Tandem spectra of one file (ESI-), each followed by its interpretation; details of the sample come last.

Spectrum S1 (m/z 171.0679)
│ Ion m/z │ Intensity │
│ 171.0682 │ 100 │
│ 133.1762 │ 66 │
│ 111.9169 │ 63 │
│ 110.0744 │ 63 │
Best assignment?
The ion is C9H7N4-. A better scan would help confirm this. The spectrum may be mixed. It comes off at 19.7 min. Energy setting: 77.

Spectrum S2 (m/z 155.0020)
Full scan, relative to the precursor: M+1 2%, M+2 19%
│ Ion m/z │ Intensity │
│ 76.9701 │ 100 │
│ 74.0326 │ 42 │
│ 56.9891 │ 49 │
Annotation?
Ion formula probably C3H7O5S-. It comes off at 19.7 min. Energy setting: 77.
Structure candidates for C3H8O5S [M-H]-, most likely first: methyl 2,2-dihydroxyethanesulfonate, COS(=O)(=O)CC(O)O (0.12); 2-hydroxypropan-2-yl hydrogen sulfate, CC(C)(O)OS(=O)(=O)O (0.03); none of these (0.85)
Annotated peaks: m/z 76.9701 CHO2S- (loss of C2H6O3)

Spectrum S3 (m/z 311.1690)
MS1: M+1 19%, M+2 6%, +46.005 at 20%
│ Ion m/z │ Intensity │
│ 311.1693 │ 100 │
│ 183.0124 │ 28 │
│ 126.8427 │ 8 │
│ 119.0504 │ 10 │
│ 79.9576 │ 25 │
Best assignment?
[M-H]- of C17H28O3S; probably C11-LAS, CCCCCCC(CCCC)c1ccc(S(=O)(=O)O)cc1 or a near isomer. Class: Benzene and substituted derivatives. It comes off at 19.7 min. Energy setting: 77.
Structure candidates for C17H28O3S [M-H]-, most likely first: C11-LAS, CCCCCCC(CCCC)c1ccc(S(=O)(=O)O)cc1 (0.28); 4-undecan-3-ylbenzenesulfonic acid, CCCCCCCCC(CC)c1ccc(S(=O)(=O)O)cc1 (0.11); 4-undecan-2-ylbenzenesulfonic acid, CCCCCCCCCC(C)c1ccc(S(=O)(=O)O)cc1 (0.04); none of these (0.57)
Annotated peaks: m/z 119.0504 C8H7O-; m/z 183.0124 C8H7O3S-; m/z 311.1693 C17H27O3S- precursor

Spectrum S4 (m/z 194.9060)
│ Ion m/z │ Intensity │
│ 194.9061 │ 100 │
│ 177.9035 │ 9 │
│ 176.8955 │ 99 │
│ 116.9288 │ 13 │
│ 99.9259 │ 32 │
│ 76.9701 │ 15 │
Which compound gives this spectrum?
Reads as inorganic or metal-containing ion. It comes off at 19.7 min. Energy setting: 77.

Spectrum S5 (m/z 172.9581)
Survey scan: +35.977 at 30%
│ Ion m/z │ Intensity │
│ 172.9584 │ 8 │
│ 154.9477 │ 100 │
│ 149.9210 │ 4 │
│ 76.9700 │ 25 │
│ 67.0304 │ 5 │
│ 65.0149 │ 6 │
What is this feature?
Reads as inorganic or metal-containing ion. A better scan would help confirm this. It comes off at 19.8 min. Energy setting: 77.

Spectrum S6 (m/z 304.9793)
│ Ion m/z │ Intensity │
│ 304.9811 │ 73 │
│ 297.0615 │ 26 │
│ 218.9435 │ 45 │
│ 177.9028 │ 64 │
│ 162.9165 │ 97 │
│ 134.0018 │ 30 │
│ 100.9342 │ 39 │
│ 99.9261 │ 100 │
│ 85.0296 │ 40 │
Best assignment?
Reads as inorganic or metal-containing ion. It comes off at 19.8 min. Energy setting: 77.

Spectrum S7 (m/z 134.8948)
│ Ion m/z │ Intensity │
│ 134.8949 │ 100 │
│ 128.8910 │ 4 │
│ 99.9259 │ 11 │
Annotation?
Reads as inorganic or metal-containing ion. A better scan would help confirm this. It comes off at 19.7 min. Energy setting: 77.

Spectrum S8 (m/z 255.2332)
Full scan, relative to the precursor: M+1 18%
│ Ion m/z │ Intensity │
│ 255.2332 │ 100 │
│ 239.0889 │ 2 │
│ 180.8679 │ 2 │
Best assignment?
The ion is C16H31O2-. A better scan would help confirm this. It comes off at 19.7 min. Energy setting: 77.

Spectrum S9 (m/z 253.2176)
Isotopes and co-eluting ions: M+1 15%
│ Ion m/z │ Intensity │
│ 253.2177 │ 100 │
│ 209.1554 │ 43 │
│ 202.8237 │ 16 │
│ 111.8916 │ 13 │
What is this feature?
C16H29O2-; most likely C16H30O2 as [M-H]-. No structure assigned. It comes off at 19.7 min. Energy setting: 77.
Annotated peaks: m/z 209.1554 C13H21O2- (loss of C3H8); m/z 253.2177 C16H29O2- precursor

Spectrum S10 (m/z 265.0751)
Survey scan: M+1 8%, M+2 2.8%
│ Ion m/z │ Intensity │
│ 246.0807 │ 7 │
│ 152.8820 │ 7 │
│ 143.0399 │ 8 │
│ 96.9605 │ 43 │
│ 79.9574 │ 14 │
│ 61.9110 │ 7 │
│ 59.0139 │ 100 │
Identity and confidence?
C10H17O6S-; most likely C10H18O6S as [M-H]-. No structure assigned. A better scan would help confirm this. It comes off at 19.7 min. Energy setting: 77.
Annotated peaks: m/z 59.0139 C2H3O2-; m/z 96.9605 HO4S-

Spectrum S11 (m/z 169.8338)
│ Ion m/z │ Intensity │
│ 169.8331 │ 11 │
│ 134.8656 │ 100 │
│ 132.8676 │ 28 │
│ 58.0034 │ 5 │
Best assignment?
Reads as inorganic or metal-containing ion. A better scan would help confirm this. It comes off at 19.8 min. Energy setting: 77.

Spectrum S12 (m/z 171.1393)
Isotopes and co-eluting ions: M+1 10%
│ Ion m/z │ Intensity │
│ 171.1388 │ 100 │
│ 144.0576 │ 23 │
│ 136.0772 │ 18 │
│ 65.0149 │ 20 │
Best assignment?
Ion formula probably C10H19O2-. It comes off at 19.7 min. Energy setting: 77.

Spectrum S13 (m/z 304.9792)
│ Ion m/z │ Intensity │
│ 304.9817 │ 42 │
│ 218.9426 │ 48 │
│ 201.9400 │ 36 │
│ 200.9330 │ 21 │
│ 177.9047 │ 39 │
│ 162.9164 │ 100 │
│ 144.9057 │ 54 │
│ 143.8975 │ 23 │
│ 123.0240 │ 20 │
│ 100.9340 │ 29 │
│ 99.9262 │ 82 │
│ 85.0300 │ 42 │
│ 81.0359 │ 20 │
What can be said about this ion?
Reads as inorganic or metal-containing ion. It comes off at 19.7 min. Energy setting: 77.

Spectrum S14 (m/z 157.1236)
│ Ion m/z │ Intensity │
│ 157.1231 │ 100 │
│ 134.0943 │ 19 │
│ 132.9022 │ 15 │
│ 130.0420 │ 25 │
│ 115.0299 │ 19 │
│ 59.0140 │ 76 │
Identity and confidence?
C9H17O2-; most likely C9H18O2 as [M-H]-. No structure assigned. The spectrum may be mixed. It comes off at 19.7 min. Energy setting: 77.

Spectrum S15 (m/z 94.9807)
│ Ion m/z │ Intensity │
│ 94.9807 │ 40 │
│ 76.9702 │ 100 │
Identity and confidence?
The ion is CH3O3S-. A better scan would help confirm this. It comes off at 19.7 min. Energy setting: 77.
Structure candidates for CH4O3S [M-H]-, most likely first: C=S(=O)(O)O (0.05); Methanesulfonic acid, CS(=O)(=O)O (0.05); none of these (0.90)
Annotated peaks: m/z 76.9702 CHO2S- (loss of H2O); m/z 94.9807 CH3O3S- precursor

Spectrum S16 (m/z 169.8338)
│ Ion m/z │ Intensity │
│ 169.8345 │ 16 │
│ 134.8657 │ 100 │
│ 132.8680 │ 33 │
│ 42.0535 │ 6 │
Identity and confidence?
Reads as inorganic or metal-containing ion. It comes off at 19.7 min. Energy setting: 77.

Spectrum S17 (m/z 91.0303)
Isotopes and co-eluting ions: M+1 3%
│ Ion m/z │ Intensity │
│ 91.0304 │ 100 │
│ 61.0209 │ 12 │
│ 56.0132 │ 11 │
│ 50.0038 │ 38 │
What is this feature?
C5H3N2-; most likely C5H4N2 as [M-H]-. No structure assigned. It comes off at 19.7 min. Energy setting: 77.
Structure candidates for C5H4N2 [M-H]-, most likely first: Pyrrole-2-carbonitrile, N#Cc1ccc[nH]1 (0.20); 1H-pyrrole-3-carbonitrile, N#Cc1cc[nH]c1 (0.06); none of these (0.74)
Annotated peaks: m/z 50.0038 C3N- (loss of C2H3N); m/z 91.0304 C5H3N2- precursor

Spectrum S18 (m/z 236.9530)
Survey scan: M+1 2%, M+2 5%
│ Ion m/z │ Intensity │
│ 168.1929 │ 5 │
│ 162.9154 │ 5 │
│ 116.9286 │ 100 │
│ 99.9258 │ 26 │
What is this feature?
Reads as metal adduct ion. It comes off at 19.7 min. Energy setting: 77.

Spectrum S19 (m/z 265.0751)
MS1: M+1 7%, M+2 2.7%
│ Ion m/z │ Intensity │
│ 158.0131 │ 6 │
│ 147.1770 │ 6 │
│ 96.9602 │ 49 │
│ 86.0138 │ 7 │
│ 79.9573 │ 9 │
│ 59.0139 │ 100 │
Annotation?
C10H17O6S-; most likely C10H18O6S as [M-H]-. No structure assigned. A better scan would help confirm this. It comes off at 19.8 min. Energy setting: 77.
Annotated peaks: m/z 59.0139 C2H3O2-; m/z 96.9602 HO4S-

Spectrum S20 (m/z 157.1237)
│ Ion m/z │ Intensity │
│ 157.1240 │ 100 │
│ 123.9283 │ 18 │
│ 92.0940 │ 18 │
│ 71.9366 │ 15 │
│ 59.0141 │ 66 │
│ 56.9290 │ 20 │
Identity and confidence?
C9H17O2-; most likely C9H18O2 as [M-H]-. No structure assigned. The spectrum may be mixed. It comes off at 19.7 min. Energy setting: 77.

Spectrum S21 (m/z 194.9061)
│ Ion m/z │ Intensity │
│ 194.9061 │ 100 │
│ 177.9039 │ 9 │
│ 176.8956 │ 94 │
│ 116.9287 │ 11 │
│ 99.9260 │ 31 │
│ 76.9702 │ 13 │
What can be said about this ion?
Reads as inorganic or metal-containing ion. It comes off at 19.7 min. Energy setting: 77.

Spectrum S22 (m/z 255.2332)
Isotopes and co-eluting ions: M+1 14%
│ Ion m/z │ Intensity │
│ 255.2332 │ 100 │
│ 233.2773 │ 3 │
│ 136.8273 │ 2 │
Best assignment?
Ion formula probably C16H31O2-. A better scan would help confirm this. It comes off at 19.7 min. Energy setting: 77.

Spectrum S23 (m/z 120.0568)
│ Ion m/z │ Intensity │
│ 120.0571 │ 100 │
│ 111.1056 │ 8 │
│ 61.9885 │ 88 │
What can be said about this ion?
The ion is C6H6N3-. A better scan would help confirm this. The spectrum may be mixed. It comes off at 19.7 min. Energy setting: 77.

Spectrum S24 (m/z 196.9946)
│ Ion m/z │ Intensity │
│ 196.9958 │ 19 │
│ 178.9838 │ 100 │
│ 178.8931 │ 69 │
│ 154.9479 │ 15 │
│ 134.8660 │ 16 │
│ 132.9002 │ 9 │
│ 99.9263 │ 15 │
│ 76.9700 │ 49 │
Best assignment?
Reads as inorganic or metal-containing ion. The spectrum may be mixed. It comes off at 19.7 min. Energy setting: 77.

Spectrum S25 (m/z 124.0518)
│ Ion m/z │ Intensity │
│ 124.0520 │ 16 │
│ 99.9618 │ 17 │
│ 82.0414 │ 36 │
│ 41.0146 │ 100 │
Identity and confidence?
C5H6N3O-; most likely C5H7N3O as [M-H]-. No structure assigned. The spectrum may be mixed. It comes off at 19.7 min. Energy setting: 77.
Structure candidates for C5H7N3O [M-H]-, most likely first: N-(1H-pyrazol-3-yl)acetamide, CC(=O)Nc1cc[nH]n1 (0.08); 1-(triazol-1-yl)propan-2-one, CC(=O)Cn1ccnn1 (0.04); none of these (0.88)
Annotated peaks: m/z 82.0414 C3H4N3- (loss of C2H2O); m/z 124.0520 C5H6N3O- precursor

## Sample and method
Species: Escherichia coli
Mass spectrometer: Thermo Orbitrap Exploris 240
Strain: clinical isolate
Time: 2 h
Material: bacterial cell pellet
Dose: 4x MIC
Project: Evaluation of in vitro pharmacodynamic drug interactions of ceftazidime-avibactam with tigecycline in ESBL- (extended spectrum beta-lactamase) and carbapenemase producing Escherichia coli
